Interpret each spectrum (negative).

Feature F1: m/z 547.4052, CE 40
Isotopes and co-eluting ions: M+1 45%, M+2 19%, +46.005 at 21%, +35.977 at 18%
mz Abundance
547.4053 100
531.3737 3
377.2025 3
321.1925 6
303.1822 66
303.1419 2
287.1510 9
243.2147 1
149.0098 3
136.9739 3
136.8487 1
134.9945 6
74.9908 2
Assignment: Tentative formulas, best first: C30H59O6S- 0.46. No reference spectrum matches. RT = 15.5 min

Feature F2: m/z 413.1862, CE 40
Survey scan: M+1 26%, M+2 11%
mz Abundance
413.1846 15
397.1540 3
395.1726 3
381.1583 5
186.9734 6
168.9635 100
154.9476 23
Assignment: Tentative formulas, best first: C17H33O9S- 0.37. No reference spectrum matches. RT = 15.5 min

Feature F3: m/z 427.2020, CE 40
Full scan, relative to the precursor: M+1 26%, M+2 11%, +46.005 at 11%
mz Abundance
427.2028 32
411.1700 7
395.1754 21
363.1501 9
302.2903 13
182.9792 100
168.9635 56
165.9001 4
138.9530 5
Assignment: Precursor loses CH4O to 395.1754. Tentative formulas, best first: C18H35O9S- 0.31. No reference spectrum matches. RT = 15.5 min

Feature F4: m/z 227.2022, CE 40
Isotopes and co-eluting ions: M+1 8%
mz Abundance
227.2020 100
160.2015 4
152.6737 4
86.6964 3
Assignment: Best ion formula, uncertain: C14H27O2-. This scan alone may not settle the call. RT = 15.5 min

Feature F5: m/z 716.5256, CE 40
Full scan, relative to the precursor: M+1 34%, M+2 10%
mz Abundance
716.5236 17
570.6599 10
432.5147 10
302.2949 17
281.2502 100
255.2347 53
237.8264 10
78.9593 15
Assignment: Tentatively the lipid PE 34:1 (C39H76NO8P, [M-H]-). Estimated probability 0.53. RT = 15.5 min.
Fragment ions: 78.9593 O3P-; 255.2347 C16H31O2-; 281.2502 C18H33O2-; 716.5236 C39H75NO8P- (precursor)

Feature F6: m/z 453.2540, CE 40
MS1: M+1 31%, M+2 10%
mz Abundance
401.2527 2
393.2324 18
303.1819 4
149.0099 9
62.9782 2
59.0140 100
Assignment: Precursor loses C2H4O2 to 393.2324. Tentative formulas, best first: C21H41O8S- 0.55. Under C21H41O8S-: fragment formulas: 393.2324 C19H37O6S-, 303.1819 C15H27O6-, 149.0099 C4H5O6-, 59.0140 C2H3O2-. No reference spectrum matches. RT = 15.5 min

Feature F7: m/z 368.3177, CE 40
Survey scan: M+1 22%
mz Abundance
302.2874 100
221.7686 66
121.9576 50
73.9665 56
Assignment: The ion is C22H42NO3-. Much of the strong signal is not assigned to this ion. RT = 15.5 min

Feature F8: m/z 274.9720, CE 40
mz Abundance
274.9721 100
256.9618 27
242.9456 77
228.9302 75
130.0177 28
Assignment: Likely inorganic or metal-containing ion. Estimated probability 0.80. RT = 15.5 min

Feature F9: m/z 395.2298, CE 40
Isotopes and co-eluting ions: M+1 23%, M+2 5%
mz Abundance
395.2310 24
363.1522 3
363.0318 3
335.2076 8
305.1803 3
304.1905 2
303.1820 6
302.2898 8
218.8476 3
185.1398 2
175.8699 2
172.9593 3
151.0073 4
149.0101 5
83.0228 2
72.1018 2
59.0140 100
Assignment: Best ion formula, uncertain: C18H35O9-. This ion alone may not settle the call. Estimated probability 0.73. RT = 15.5 min.
Fragment ions: 59.0140 C2H3O2-; 149.0101 C4H5O6-; 303.1820 C15H27O6- (loss of C3H8O3); 335.2076 C16H31O7- (loss of C2H4O2); 395.2310 C18H35O9- (precursor)

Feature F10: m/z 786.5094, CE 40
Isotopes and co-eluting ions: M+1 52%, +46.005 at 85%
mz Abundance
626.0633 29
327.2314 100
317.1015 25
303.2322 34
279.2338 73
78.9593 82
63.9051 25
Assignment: Ion C45H73NO8P-, likely [M-H]- of C45H74NO8P; structure open. Class: Glycerophospholipids. Estimated probability 0.95. RT = 15.5 min.
Fragment ions: 78.9593 O3P-; 279.2338 C18H31O2-; 327.2314 C15H36O5P-

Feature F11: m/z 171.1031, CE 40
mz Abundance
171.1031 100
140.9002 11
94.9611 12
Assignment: Best ion formula, uncertain: C9H15O3-. This scan alone may not settle the call. The spectrum may be mixed. RT = 15.5 min

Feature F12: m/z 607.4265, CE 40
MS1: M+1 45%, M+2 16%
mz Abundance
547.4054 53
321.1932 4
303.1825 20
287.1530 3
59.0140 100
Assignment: Precursor loses C2H4O2 to 547.4054. Tentative formulas, best first: C32H63O8S- 0.89. Under C32H63O8S-: fragment formulas: 547.4054 C30H59O6S-, 303.1825 C15H27O6-, 59.0140 C2H3O2-. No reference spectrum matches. RT = 15.6 min

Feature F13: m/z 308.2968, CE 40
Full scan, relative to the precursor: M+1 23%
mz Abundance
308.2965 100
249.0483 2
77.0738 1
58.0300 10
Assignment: Ion C20H38NO-, likely [M-H]- of C20H39NO; structure open. Estimated probability 0.71. RT = 15.6 min.
Fragment ions: 58.0300 C2H4NO-; 308.2965 C20H38NO- (precursor)

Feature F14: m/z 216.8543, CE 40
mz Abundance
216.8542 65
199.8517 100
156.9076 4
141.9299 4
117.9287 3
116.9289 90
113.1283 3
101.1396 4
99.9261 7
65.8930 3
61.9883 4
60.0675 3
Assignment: Likely inorganic or metal-containing ion. Estimated probability 0.80. RT = 15.6 min

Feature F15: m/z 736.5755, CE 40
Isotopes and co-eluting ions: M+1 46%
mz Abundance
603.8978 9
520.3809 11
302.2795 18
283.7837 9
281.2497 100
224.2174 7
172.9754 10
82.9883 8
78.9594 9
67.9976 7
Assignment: Best ion formula, uncertain: C43H78NO8-. RT = 15.6 min.
Fragment ions: 281.2497 C18H33O2-

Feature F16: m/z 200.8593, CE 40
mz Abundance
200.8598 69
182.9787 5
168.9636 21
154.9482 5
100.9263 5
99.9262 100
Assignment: Likely inorganic or metal-containing ion. Estimated probability 0.80. RT = 15.6 min

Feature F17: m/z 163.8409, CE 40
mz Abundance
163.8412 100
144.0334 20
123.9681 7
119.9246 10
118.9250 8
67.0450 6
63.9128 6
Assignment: Likely inorganic or metal-containing ion. This scan alone may not settle the call. Estimated probability 0.78. RT = 15.6 min

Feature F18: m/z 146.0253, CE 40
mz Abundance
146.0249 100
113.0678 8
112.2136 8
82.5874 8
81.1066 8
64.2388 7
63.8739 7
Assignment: Best ion formula, uncertain: C8H4NO2-. This scan alone may not settle the call. RT = 15.6 min

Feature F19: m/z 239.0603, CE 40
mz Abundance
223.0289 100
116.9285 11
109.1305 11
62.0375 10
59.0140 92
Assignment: Tentative formulas, best first: C8H15O6S- 0.47. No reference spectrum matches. The spectrum may be mixed. RT = 15.6 min

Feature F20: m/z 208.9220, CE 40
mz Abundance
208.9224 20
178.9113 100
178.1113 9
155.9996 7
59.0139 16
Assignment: Likely inorganic or metal-containing ion. This scan alone may not settle the call. Estimated probability 0.78. The spectrum may be mixed. RT = 15.6 min

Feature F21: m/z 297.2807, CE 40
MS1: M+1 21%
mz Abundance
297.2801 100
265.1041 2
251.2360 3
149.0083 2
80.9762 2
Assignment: Best ion formula, uncertain: C19H37O2-. RT = 15.6 min

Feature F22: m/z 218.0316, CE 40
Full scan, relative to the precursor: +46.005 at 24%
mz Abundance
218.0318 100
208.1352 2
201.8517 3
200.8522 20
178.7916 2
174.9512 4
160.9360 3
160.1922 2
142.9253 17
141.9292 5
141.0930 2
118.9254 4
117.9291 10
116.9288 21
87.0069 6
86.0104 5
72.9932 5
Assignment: Likely inorganic or metal-containing ion. Estimated probability 0.80. RT = 15.6 min

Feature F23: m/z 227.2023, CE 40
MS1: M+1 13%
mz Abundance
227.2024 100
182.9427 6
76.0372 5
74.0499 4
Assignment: The ion is C14H27O2-. RT = 15.7 min

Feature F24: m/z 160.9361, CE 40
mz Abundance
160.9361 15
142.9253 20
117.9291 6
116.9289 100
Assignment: Likely inorganic or metal-containing ion. Estimated probability 0.80. RT = 15.7 min

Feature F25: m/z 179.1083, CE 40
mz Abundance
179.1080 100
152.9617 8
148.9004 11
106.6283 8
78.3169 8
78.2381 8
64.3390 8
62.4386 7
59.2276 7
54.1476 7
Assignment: The ion is C11H15O2-. This scan alone may not settle the call. The spectrum may be mixed. RT = 15.7 min

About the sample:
Sample origin: Mus musculus
Acquired on: Thermo Q Exactive HF hybrid Orbitrap
Genotype: FMR1 knockout
Material: anterior cingulate cortex
Run details: sample source: Anterior Cingulate Cortex; chromatography: Reversed phase; Thermo Hypersil GOLD aQ (100 x 2.1mm,1.9um); treatment: KO
Study: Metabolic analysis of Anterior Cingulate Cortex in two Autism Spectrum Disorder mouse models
